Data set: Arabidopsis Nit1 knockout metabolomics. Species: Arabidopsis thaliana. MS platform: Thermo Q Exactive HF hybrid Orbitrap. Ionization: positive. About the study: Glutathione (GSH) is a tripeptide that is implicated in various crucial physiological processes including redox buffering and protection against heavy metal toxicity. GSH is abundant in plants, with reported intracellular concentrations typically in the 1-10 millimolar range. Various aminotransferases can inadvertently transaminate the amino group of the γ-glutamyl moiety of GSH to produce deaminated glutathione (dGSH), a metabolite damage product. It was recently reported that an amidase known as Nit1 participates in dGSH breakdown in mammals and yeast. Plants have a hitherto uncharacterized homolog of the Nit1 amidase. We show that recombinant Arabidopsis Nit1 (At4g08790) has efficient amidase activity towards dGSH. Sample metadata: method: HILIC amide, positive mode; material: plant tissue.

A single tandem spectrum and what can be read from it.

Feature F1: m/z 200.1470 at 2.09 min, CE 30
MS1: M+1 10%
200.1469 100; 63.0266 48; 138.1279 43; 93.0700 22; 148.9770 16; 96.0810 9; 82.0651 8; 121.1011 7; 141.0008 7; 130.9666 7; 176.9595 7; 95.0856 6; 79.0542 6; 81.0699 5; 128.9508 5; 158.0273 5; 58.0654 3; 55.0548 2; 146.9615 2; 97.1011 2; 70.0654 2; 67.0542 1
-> Ion formula probably C11H22NS+. (p = 0.62).
Structure candidates for C11H22NS [M]+, most likely first: C[S+](C)CCCCCCCCC#N (in silico): 0.11 | not listed: 0.89
Peaks: 55.0548 = C4H7+ | 58.0654 = C3H8N+ | 63.0266 = C2H7S+ | 79.0542 = C6H7+ | 81.0699 = C6H9+ | 82.0651 = C5H8N+ | 93.0700 = C7H9+ | 95.0856 = C7H11+ | 96.0810 = C6H10N+ | 121.1011 = C9H13+ loss of C2H9NS | 138.1279 = C9H16N+ loss of C2H6S | 200.1469 = C11H22NS+ (precursor)
